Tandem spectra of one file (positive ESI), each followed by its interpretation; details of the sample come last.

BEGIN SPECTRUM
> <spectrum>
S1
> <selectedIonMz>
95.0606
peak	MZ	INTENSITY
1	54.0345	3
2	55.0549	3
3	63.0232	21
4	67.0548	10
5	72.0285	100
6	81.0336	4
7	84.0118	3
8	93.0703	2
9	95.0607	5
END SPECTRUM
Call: Ion formula probably C5H7N2+. This spectrum alone may not be enough to confirm it. Some main peaks are unassigned, so the spectrum may be mixed. RT 770 s.

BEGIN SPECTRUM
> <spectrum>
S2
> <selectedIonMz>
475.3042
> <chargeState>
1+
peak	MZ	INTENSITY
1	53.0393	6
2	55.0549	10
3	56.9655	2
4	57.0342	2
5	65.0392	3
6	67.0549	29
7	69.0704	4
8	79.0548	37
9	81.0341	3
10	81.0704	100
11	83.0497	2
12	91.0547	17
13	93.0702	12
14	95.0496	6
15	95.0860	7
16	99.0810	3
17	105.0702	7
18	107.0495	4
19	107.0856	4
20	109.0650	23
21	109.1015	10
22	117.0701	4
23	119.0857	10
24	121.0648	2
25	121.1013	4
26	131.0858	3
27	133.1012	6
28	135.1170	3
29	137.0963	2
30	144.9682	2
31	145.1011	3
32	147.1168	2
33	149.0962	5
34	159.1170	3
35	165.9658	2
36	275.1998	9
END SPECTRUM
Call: Ion formula probably C28H43O6+. (p = 0.59). RT 772 s.
Fragment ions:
- m/z 53.0393 C4H5+
- m/z 55.0549 C4H7+
- m/z 67.0549 C5H7+
- m/z 79.0548 C6H7+
- m/z 81.0704 C6H9+
- m/z 91.0547 C7H7+
- m/z 93.0702 C7H9+
- m/z 95.0496 C6H7O+
- m/z 95.0860 C7H11+
- m/z 105.0702 C8H9+
- m/z 107.0495 C7H7O+
- m/z 109.0650 C7H9O+
- m/z 109.1015 C8H13+
- m/z 117.0701 C9H9+
- m/z 119.0857 C9H11+
- m/z 133.1012 C10H13+
- m/z 149.0962 C10H13O+

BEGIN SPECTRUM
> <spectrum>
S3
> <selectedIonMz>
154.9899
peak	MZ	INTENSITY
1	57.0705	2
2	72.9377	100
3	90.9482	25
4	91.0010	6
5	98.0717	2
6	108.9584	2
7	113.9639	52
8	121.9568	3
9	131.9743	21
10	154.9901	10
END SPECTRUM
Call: Reads as inorganic or metal-containing ion. (p = 0.80). RT 772 s.

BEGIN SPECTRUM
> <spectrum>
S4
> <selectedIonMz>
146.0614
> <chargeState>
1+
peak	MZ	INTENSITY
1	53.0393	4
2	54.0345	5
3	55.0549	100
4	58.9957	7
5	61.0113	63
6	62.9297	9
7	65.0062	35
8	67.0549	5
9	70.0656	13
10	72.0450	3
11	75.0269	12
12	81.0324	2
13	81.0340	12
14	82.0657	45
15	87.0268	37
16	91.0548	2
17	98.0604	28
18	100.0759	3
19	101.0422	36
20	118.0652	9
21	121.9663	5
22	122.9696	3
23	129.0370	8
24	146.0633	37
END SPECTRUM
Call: Likely formula C6H11NOS ([M+H]+, ion C6H12NOS+). (p = 0.84). RT 773 s.
Fragment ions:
- m/z 53.0393 C4H5+ (C2H7NOS lost)
- m/z 54.0345 C3H4N+ (C3H8OS lost)
- m/z 55.0549 C4H7+ (C2H5NOS lost)
- m/z 58.9957 C2H3S+ (C4H9NO lost)
- m/z 61.0113 C2H5S+ (C4H7NO lost)
- m/z 65.0062 CH5OS+ (C5H7N lost)
- m/z 67.0549 C5H7+ (CH5NOS lost)
- m/z 70.0656 C4H8N+ (C2H4OS lost)
- m/z 75.0269 C3H7S+ (C3H5NO lost)
- m/z 81.0340 C5H5O+ (CH7NS lost)
- m/z 82.0657 C5H8N+ (CH4OS lost)
- m/z 87.0268 C4H7S+ (C2H5NO lost)
- m/z 98.0604 C5H8NO+ (CH4S lost)
- m/z 101.0422 C5H9S+ (CH3NO lost)
- m/z 129.0370 C6H9OS+ (NH3 lost)
- m/z 146.0633 C6H12NOS+ precursor

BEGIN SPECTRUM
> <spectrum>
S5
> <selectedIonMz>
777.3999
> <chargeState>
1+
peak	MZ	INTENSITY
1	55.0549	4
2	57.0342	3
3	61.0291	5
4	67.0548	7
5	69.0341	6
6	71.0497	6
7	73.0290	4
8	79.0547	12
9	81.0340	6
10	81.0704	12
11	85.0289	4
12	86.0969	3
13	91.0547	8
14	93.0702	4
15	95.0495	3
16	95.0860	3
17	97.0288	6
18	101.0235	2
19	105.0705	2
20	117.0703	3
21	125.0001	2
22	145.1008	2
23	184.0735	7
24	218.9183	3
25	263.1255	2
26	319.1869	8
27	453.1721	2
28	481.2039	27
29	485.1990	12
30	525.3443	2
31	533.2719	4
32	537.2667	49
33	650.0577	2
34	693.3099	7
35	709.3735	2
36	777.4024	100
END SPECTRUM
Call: Ion formula probably C39H62NaO14+. (p = 0.63). RT 775 s.
Fragment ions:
- m/z 55.0549 C4H7+
- m/z 57.0342 C3H5O+
- m/z 61.0291 C2H5O2+
- m/z 67.0548 C5H7+
- m/z 69.0341 C4H5O+
- m/z 71.0497 C4H7O+
- m/z 73.0290 C3H5O2+
- m/z 79.0547 C6H7+
- m/z 81.0340 C5H5O+
- m/z 81.0704 C6H9+
- m/z 85.0289 C4H5O2+
- m/z 91.0547 C7H7+
- m/z 93.0702 C7H9+
- m/z 95.0495 C6H7O+
- m/z 95.0860 C7H11+
- m/z 97.0288 C5H5O2+
- m/z 101.0235 C4H5O3+
- m/z 105.0705 C8H9+
- m/z 117.0703 C9H9+
- m/z 184.0735 C9H12O4+•
- m/z 481.2039 C22H34NaO10+
- m/z 485.1990 C21H34NaO11+
- m/z 533.2719 C27H42NaO9+
- m/z 537.2667 C26H42NaO10+
- m/z 693.3099 C33H50NaO14+ (C6H12 lost)
- m/z 777.4024 C39H62NaO14+ precursor

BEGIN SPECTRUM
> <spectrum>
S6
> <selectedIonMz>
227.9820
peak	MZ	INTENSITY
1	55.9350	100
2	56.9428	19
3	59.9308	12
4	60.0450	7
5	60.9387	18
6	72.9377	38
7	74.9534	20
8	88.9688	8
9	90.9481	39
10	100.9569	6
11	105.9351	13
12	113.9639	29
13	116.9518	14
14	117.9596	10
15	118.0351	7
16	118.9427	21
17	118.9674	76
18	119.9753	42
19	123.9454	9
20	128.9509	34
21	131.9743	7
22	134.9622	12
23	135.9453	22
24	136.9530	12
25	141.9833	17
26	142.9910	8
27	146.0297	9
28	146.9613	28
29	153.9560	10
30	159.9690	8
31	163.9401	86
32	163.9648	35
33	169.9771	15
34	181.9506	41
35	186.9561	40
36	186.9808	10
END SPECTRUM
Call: Reads as inorganic or metal-containing ion. (p = 0.80). RT 775 s.

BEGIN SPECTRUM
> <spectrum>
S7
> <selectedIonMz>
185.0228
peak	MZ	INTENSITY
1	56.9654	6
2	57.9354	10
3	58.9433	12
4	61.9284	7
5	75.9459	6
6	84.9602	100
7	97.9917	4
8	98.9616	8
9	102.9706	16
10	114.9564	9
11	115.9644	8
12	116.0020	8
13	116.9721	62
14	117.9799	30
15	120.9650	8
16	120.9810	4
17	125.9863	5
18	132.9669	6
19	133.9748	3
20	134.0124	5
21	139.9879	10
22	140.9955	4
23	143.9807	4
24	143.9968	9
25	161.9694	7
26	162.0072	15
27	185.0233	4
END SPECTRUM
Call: Reads as inorganic or metal-containing ion. (p = 0.80). RT 776 s.

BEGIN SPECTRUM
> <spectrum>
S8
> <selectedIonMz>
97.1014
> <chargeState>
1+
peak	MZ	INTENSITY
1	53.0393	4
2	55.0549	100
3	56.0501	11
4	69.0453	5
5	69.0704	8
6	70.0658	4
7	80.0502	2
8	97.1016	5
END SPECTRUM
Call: Ion formula probably C7H13+. Possibly formed in the source. (p = 0.89). RT 778 s.
Fragment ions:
- m/z 53.0393 C4H5+ (C3H8 lost)
- m/z 55.0549 C4H7+ (C3H6 lost)
- m/z 69.0704 C5H9+ (C2H4 lost)
- m/z 97.1016 C7H13+ precursor

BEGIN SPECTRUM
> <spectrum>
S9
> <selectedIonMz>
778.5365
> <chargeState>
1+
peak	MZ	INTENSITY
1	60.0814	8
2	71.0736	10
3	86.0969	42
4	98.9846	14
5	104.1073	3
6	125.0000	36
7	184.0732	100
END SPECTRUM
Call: Ion formula probably C42H78NNaO8P+. Class: Glycerophospholipids. This ion alone may not settle the call. (p = 0.84). RT 779 s.
Fragment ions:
- m/z 60.0814 C3H10N+
- m/z 86.0969 C5H12N+

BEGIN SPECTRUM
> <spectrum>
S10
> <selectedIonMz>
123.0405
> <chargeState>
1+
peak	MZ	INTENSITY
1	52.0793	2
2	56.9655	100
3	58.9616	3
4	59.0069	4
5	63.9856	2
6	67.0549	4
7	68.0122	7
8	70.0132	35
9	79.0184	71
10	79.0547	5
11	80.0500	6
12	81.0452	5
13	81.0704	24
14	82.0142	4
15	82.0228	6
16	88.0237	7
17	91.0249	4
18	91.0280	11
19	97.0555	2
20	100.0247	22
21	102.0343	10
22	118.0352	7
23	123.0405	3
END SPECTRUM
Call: No confident match or formula. RT 779 s.

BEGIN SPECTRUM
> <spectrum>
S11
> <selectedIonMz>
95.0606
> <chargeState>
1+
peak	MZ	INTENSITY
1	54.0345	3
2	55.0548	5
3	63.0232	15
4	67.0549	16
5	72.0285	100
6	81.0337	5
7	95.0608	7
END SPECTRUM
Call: Ion formula probably C5H7N2+. This spectrum alone may not be enough to confirm it. Some main peaks are unassigned, so the spectrum may be mixed. RT 785 s.

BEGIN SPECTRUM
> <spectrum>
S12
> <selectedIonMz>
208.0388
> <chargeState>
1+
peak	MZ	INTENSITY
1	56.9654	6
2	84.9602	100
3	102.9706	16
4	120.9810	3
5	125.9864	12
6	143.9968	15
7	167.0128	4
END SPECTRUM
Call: Reads as inorganic or metal-containing ion. (p = 0.80). RT 786 s.

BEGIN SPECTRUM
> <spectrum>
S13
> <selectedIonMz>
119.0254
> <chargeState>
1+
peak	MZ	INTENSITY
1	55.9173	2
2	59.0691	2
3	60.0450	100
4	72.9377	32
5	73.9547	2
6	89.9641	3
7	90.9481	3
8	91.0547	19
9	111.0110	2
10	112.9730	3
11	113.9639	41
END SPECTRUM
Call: No annotation. RT 788 s.

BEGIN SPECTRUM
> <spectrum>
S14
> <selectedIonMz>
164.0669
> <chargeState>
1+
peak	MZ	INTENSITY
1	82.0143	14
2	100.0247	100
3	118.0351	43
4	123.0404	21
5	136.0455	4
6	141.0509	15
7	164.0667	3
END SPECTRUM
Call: Reads as magnesium adduct ion (MgC6H10N3O+). (p = 0.56). RT 790 s.

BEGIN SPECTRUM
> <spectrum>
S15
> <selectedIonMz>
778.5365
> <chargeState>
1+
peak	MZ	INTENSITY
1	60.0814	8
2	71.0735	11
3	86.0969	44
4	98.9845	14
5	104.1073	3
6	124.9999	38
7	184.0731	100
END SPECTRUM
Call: Ion formula probably C42H78NNaO8P+. Class: Glycerophospholipids. This ion alone may not settle the call. (p = 0.85). RT 799 s.
Fragment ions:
- m/z 60.0814 C3H10N+
- m/z 86.0969 C5H12N+

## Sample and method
Sample origin: Arabidopsis thaliana
Acquired on: Q Exactive
Preparation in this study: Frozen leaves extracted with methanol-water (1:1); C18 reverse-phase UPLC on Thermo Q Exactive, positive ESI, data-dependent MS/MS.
Material: leaves
Method: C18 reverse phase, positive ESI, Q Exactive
Extract: methanol-water (1:1)
Treatment: wounding
Genotype: sulfotransferase 2a mutant
Setting: ambient light
Time: 0 h after wounding
Data set: Athaliana WT mutant 0-6h positive mode
